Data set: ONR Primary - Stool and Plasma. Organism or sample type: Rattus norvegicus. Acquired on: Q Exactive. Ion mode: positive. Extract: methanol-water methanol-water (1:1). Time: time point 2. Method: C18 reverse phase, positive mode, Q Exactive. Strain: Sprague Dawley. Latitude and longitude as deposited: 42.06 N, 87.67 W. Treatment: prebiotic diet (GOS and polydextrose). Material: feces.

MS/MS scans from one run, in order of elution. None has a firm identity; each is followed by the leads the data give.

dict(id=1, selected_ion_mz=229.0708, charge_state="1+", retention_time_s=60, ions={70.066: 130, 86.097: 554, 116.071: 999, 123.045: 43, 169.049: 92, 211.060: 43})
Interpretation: No confident match or formula.

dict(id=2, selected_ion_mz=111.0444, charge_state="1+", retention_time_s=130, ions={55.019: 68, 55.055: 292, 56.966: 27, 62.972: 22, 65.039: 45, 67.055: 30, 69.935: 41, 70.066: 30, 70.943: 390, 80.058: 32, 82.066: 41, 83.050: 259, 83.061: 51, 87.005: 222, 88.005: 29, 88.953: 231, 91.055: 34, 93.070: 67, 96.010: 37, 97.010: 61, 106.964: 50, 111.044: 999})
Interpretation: Neutral losses: CO to 83.050, CH2O2 to 65.039. Fragments: 83.050 C5H7O+, 55.055 C4H7+, 55.019 C3H3O+. The ion is C6H7O2+.

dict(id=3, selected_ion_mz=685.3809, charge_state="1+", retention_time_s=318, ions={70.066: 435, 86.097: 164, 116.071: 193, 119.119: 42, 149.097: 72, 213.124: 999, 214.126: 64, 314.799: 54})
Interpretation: Best ion formula, uncertain: C36H53N4O9+. This ion alone may not settle the call.

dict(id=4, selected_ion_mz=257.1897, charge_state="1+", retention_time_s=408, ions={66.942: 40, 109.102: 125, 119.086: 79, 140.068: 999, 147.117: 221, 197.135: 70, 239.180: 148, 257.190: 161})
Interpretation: Neutral losses: H2O to 239.180. Fragments: 239.180 C18H23+, 147.117 C11H15+, 119.086 C9H11+, 109.102 C8H13+. Best ion formula, uncertain: C18H25O+. Some main peaks are unassigned, so the spectrum may be mixed.
